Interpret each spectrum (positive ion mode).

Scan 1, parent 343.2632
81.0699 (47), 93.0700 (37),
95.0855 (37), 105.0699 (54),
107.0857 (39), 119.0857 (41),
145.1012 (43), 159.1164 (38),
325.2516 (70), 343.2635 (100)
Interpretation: Neutral losses: H2O to 325.2516. Small ions: 159.1164 C12H15+, 145.1012 C11H13+, 119.0857 C9H11+, 107.0857 C8H11+, 105.0699 C8H9+, 95.0855 C7H11+, 93.0700 C7H9+, 81.0699 C6H9+. No confident formula. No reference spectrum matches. It comes off at 0.1 min.

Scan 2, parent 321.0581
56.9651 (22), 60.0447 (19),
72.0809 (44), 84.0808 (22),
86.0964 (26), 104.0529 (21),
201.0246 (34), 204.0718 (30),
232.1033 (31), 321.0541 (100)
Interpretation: Small ions: 86.0964 C5H12N+, 84.0808 C5H10N+, 72.0809 C4H10N+, 60.0447 C2H6NO+. Commonly read as 86.0964 (leucine or isoleucine immonium), 84.0808 (lysine or pipecolate immonium), though other structures fit. No confident formula. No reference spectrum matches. It comes off at 0.3 min.

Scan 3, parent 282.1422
70.0652 (4) C4H8N+, 72.0808 (16) C4H10N+,
120.0808 (7) C8H10N+, 121.0842 (8),
150.0775 (33), 151.0479 (10) C5H8N2NaO2+,
152.0320 (6) C5H7NNaO3+, 169.0584 (19) C5H10N2NaO3+,
211.1056 (4) C8H16N2NaO3+ (C3H5NO lost), 282.1428 (100) precursor
Interpretation: Ion formula probably C11H21N3NaO4+. (p = 0.59). It comes off at 0.8 min.

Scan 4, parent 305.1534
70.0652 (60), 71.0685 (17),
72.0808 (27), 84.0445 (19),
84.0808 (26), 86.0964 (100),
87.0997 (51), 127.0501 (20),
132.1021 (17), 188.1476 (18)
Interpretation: Likely formula C12H21N3O6 ([M+H]+, ion C12H22N3O6+). What was isolated is the M+1 isotope of that ion. (p = 0.89). It comes off at 0.9 min.

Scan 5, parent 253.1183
60.0447 (42) C2H6NO+, 70.0652 (44) C4H8N+,
84.0808 (27) C5H10N+, 110.0712 (44),
120.0807 (100) C8H10N+, 136.0759 (16) C8H10NO+,
137.0459 (17), 156.0767 (23),
166.0862 (40) C9H12NO2+ (C3H5NO2 lost), 253.1205 (16) precursor
Interpretation: [M+H]+ of C12H16N2O4; probably Ser-phe, NC(CO)C(=O)NC(Cc1ccccc1)C(=O)O or a near isomer. This scan alone may not settle the call. (p = 0.70). It comes off at 1.5 min.
Ranked candidates for C12H16N2O4 [M+H]+: Ser-phe, NC(CO)C(=O)NC(Cc1ccccc1)C(=O)O: 70%; something else: 30%

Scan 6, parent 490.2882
70.0652 (100) C4H8N+, 71.0685 (14),
72.0808 (18) C4H10N+, 74.0601 (9) C3H8NO+,
86.0964 (56) C5H12N+, 143.1180 (9) C7H15N2O+,
185.0921 (8) C8H13N2O3+, 211.1441 (9) C11H19N2O2+,
280.1372 (9), 377.1898 (12) C14H27N5O7+•
Interpretation: Ion formula probably C21H40N5O8+. This ion alone may not settle the call. (p = 0.58). It comes off at 2.2 min.

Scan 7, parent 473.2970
70.0652 (100) C4H8N+, 72.0808 (10) C4H10N+,
86.0964 (92) C5H12N+, 120.0808 (6) C8H10N+,
199.1805 (12) C11H23N2O+, 217.1356 (7),
227.1753 (9) C12H23N2O2+, 229.1548 (41) C11H21N2O3+,
243.1338 (7) C11H19N2O4+, 247.1303 (6)
Interpretation: Likely formula C22H40N4O7 ([M+H]+, ion C22H41N4O7+). (p = 0.89). It comes off at 2.4 min.

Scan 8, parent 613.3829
118.0651 (15) C8H8N+, 132.0808 (5) C9H10N+,
144.0808 (11) C10H10N+, 146.0600 (60) C9H8NO+,
159.0916 (6) C10H11N2+, 170.0599 (4),
188.0706 (100) C11H10NO2+, 205.0971 (59) C11H13N2O2+
Interpretation: Ion formula probably C35H53N2O7+. This ion alone may not settle the call. (p = 0.78). It comes off at 2.7 min.

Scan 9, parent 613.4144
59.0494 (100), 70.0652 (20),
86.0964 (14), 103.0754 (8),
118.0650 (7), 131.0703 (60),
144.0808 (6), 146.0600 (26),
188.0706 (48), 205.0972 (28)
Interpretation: Small ions: 144.0808 C10H10N+, 131.0703 C6H11O3+, 118.0650 C8H8N+, 103.0754 C5H11O2+, 86.0964 C5H12N+, 70.0652 C4H8N+, 59.0494 C3H7O+. Commonly read as 70.0652 (proline immonium), though other structures fit. Ranked ion formulas (unconfirmed): C35H57N4O3S+ 0.19. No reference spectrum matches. It comes off at 2.8 min.

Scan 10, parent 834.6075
105.0699 (6) C8H9+, 119.0855 (7) C9H11+,
145.1011 (8) C11H13+, 159.1167 (8) C12H15+,
199.1481 (7) C15H19+, 213.1637 (9) C16H21+,
245.1536 (6) C16H21O2+, 355.2628 (100) C24H35O2+,
373.2734 (70) C24H37O3+, 426.3210 (20) C24H44NO5+
Interpretation: [2M+NH4]+ of C24H40O5; probably cholic acid, CC(CCC(=O)O)C1CCC2C3C(O)CC4CC(O)CCC4(C)C3CC(O)C12C or a near isomer. This ion alone may not settle the call. (p = 0.80). It comes off at 3.0 min.

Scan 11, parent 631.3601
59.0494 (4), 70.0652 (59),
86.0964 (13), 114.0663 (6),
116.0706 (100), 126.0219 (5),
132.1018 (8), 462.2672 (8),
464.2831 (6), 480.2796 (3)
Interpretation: Small ions: 132.1018 C6H14NO2+, 116.0706 C5H10NO2+, 114.0663 C4H8N3O+, 86.0964 C5H12N+, 70.0652 C4H8N+. Commonly read as 70.0652 (proline immonium), though other structures fit. No confident formula. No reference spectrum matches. It comes off at 3.5 min.

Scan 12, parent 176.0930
68.0496 (20) C4H6N+, 88.0215 (20),
91.0542 (25), 95.0604 (42) C5H7N2+ (C3H3N3 lost),
96.0557 (27) C4H6N3+ (C4H4N2 lost), 110.0714 (67) C5H8N3+ (C3H2N2 lost),
132.0809 (100), 136.0869 (97) C7H10N3+ (CN2 lost),
137.0822 (88) C6H9N4+ (C2HN lost), 161.0820 (25)
Interpretation: The ion is C8H10N5+. (p = 0.92). It comes off at 4.5 min.

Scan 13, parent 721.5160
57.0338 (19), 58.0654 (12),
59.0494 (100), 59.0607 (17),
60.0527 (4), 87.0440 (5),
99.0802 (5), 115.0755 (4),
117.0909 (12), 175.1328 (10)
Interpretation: Small ions: 117.0909 C6H13O2+, 59.0607 C2H7N2+, 59.0494 C3H7O+, 58.0654 C3H8N+, 57.0338 C3H5O+. No confident formula. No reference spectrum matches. It comes off at 5.1 min.

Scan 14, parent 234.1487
56.0498 (34) C3H6N+, 95.0604 (26),
105.0700 (100) C8H9+, 109.0759 (26),
120.0808 (74) C8H10N+, 132.0809 (28) C9H10N+,
161.0825 (27), 188.0933 (36),
188.1432 (90) C13H18N+ (CH2O2 lost), 234.1503 (84) precursor
Interpretation: Ion formula probably C14H20NO2+. This spectrum alone may not be enough to confirm it. (p = 0.55). It comes off at 5.5 min.

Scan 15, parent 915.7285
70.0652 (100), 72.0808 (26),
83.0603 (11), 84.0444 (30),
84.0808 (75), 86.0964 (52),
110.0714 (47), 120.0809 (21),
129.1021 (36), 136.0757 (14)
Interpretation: Small ions: 136.0757 C8H10NO+, 129.1021 C6H13N2O+, 120.0809 C8H10N+, 110.0714 C5H8N3+, 86.0964 C5H12N+, 84.0808 C5H10N+, 84.0444 C4H6NO+, 83.0603 C4H7N2+, 72.0808 C4H10N+, 70.0652 C4H8N+. Commonly read as 120.0809 (phenylalanine immonium), 110.0714 (histidine immonium), 86.0964 (leucine or isoleucine immonium), though other structures fit. No confident formula. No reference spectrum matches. It comes off at 6.1 min.

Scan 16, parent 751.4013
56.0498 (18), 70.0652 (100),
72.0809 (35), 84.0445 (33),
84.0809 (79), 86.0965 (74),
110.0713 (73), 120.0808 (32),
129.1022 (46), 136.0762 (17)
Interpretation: Small ions: 136.0762 C8H10NO+, 129.1022 C6H13N2O+, 120.0808 C8H10N+, 110.0713 C5H8N3+, 86.0965 C5H12N+, 84.0809 C5H10N+, 84.0445 C4H6NO+, 72.0809 C4H10N+, 70.0652 C4H8N+, 56.0498 C3H6N+. Commonly read as 136.0762 (tyrosine immonium), 120.0808 (phenylalanine immonium), 110.0713 (histidine immonium), though other structures fit. Ranked ion formulas (unconfirmed): C38H59N2O13+ 0.20. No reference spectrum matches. It comes off at 6.1 min.

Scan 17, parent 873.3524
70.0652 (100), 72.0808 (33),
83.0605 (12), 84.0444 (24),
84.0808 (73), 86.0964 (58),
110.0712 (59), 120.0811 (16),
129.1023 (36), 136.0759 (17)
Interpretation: Small ions: 136.0759 C8H10NO+, 129.1023 C6H13N2O+, 120.0811 C8H10N+, 110.0712 C5H8N3+, 86.0964 C5H12N+, 84.0808 C5H10N+, 84.0444 C4H6NO+, 83.0605 C4H7N2+, 72.0808 C4H10N+, 70.0652 C4H8N+. Commonly read as 136.0759 (tyrosine immonium), 120.0811 (phenylalanine immonium), 110.0712 (histidine immonium), though other structures fit. No confident formula. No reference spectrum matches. It comes off at 6.1 min.

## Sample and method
Organism or sample type: Mus musculus
MS platform: Q Exactive
Treatment: Trypanosoma cruzi infection
Method: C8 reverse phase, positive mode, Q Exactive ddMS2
Material: small intestine contents
Time: 89 days post infection
Title: Mice GIMap Small-Intestine Positive
Accession: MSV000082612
